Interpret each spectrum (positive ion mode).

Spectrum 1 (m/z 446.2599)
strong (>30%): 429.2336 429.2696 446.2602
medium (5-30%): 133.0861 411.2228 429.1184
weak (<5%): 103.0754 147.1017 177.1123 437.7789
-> Mass differences fit NH3 to 429.2336. By mass alone: 133.0861 C6H13O3+. Retention 1.0 min.

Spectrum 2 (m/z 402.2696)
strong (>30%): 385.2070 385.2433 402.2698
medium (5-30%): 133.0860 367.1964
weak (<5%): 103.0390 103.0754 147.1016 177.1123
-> Mass differences fit NH3 to 385.2433. By mass alone: 133.0860 C6H13O3+. Retention 1.0 min.

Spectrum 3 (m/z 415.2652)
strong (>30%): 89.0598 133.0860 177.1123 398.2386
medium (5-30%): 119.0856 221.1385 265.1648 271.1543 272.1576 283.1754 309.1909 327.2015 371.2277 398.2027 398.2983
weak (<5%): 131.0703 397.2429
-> Mass differences fit NH3 to 398.2386. By mass alone: 133.0860 C6H13O3+, 119.0856 C9H11+, 89.0598 C4H9O2+. Commonly read as 133.0860 (polyethylene glycol unit), 89.0598 (polyethylene glycol unit), though other structures fit. Ranked ion formulas (unconfirmed): C17H39N2O9+ (83% of fragment height). Retention 1.1 min.

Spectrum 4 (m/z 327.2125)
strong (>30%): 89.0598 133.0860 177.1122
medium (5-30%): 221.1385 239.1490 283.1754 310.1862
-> Best ion formula, uncertain: C13H31N2O7+. This ion alone may not settle the call. Confidence 0.88. Retention 1.1 min.
Annotated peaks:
89.0598: C4H9O2+
133.0860: C6H13O3+
177.1122: C8H17O4+
221.1385: C10H21O5+
239.1490: C10H23O6+ (loss of C3H8N2O)
283.1754: C12H27O7+ (loss of CH4N2)
310.1862: C13H28NO7+ (loss of NH3)

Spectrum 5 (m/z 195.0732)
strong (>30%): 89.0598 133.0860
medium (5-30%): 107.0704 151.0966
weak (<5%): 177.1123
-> By mass alone: 89.0598 C4H9O2+. Commonly read as 89.0598 (polyethylene glycol unit), though other structures fit. Retention 1.2 min.

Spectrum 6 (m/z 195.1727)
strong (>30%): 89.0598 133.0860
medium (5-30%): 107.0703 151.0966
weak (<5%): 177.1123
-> Not annotated. Retention 1.2 min.

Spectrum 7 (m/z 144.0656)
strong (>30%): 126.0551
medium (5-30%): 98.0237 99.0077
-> Tentatively N-ethylmaleamic acid, CCNC(=O)C=CC(=O)O (C6H9NO3, [M+H]+). Confidence 0.65. Retention 1.2 min.
Annotated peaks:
98.0237: C4H4NO2+ (loss of C2H6O)
99.0077: C4H3O3+ (loss of C2H7N)
126.0551: C6H8NO2+ (loss of H2O)
Chance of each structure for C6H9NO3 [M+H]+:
N-ethylmaleamic acid, CCNC(=O)C=CC(=O)O (65%)
something else (35%)

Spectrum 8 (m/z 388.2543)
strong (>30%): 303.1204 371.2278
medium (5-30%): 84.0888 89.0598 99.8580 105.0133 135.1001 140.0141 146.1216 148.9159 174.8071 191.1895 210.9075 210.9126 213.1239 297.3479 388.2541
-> Tentatively Octaethylene glycol, OCCOCCOCCOCCOCCOCCOCCOCCO (C16H34O9, [M+NH4]+). Confidence 0.70. Retention 1.4 min.
Annotated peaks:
89.0598: C4H9O2+
371.2278: C16H35O9+ (loss of NH3)
388.2541: C16H38NO9+ (precursor)
Chance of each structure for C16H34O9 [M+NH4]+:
Octaethylene glycol, OCCOCCOCCOCCOCCOCCOCCOCCO (70%)
something else (30%)

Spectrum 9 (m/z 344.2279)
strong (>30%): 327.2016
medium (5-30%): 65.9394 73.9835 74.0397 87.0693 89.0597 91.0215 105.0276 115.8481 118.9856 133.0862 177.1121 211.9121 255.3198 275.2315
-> [M+NH4]+ of C14H30O8; probably heptaethylene glycol, OCCOCCOCCOCCOCCOCCOCCO or a near isomer. Confidence 0.82. Retention 1.5 min.
Annotated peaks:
89.0597: C4H9O2+
133.0862: C6H13O3+
177.1121: C8H17O4+
327.2016: C14H31O8+ (loss of NH3)
Chance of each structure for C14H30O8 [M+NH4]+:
heptaethylene glycol, OCCOCCOCCOCCOCCOCCOCCO (45%)
something else (55%)

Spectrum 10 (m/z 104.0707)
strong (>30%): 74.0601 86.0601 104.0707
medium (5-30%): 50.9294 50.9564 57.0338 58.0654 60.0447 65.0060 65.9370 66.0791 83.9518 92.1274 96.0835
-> [M+H]+ of C4H9NO2, probably 3-aminoisobutanoic acid, CC(CN)C(=O)O. Confidence 0.74. Retention 2.1 min.
Annotated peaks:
57.0338: C3H5O+ (loss of CH5NO)
58.0654: C3H8N+ (loss of CH2O2)
60.0447: C2H6NO+ (loss of C2H4O)
74.0601: C3H8NO+ (loss of CH2O)
86.0601: C4H8NO+ (loss of H2O)
104.0707: C4H10NO2+ (precursor)
Chance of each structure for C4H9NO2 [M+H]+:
3-aminoisobutanoic acid, CC(CN)C(=O)O (74%)
something else (26%)

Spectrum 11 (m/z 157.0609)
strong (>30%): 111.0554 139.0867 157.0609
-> [M+H]+ of C6H8N2O3, probably O=C(O)C(O)Cc1c[nH]cn1. Confidence 0.75. Retention 2.3 min.
Annotated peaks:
111.0554: C5H7N2O+ (loss of CH2O2)
157.0609: C6H9N2O3+ (precursor)
Chance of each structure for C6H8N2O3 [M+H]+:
O=C(O)C(O)Cc1c[nH]cn1 (75%)
something else (25%)

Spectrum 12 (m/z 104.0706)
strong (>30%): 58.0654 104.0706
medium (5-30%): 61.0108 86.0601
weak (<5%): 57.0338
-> Tentatively 3-aminoisobutanoic acid, CC(CN)C(=O)O or a related isomer (C4H9NO2, [M+H]+). Confidence 0.58. Retention 2.7 min.
Annotated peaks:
57.0338: C3H5O+ (loss of CH5NO)
58.0654: C3H8N+ (loss of CH2O2)
86.0601: C4H8NO+ (loss of H2O)
104.0706: C4H10NO2+ (precursor)
Chance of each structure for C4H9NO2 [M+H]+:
3-aminoisobutanoic acid, CC(CN)C(=O)O (47%)
something else (53%)

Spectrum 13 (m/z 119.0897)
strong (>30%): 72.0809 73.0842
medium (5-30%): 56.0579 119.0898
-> Mass differences fit CH2O2 to 73.0842. Retention 2.9 min.

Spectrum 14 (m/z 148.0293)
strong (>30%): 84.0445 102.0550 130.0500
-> By mass alone: 102.0550 C4H8NO2+, 84.0445 C4H6NO+. Commonly read as 84.0445 (glutamate or glutamine fragment), though other structures fit. Retention 3.6 min.

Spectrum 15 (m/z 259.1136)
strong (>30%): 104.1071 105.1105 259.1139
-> The ion is C8H21NO6P+. The selected precursor is its M+1 isotope peak. Retention 3.6 min.

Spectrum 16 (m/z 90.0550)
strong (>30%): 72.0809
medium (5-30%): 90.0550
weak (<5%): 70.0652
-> Best ion formula, uncertain: C3H8NO2+. Much of the strong signal is not assigned to this ion. Retention 3.7 min.

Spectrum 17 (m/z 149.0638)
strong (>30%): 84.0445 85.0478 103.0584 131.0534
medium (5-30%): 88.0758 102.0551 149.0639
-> The ion is C5H10NO4+. The selected precursor is its M+1 isotope peak. Retention 3.7 min.

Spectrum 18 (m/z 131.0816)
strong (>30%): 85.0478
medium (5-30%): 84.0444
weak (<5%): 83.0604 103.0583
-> Best ion formula, uncertain: C5H11N2O2+. Much of the strong signal is not assigned to this ion. Retention 3.8 min.

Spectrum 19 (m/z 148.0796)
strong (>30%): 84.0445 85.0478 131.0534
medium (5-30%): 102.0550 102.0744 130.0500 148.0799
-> Best ion formula, uncertain: C5H11N2O3+. The selected precursor is its M+1 isotope peak. Retention 3.9 min.

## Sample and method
Sample origin: Komagataella phaffii
Instrument: Q Exactive HF
Method: ZIC-pHILIC positive DDA low mass range, NCE 10
Title: Komagataella phaffii metabolites Zic-pHILIC
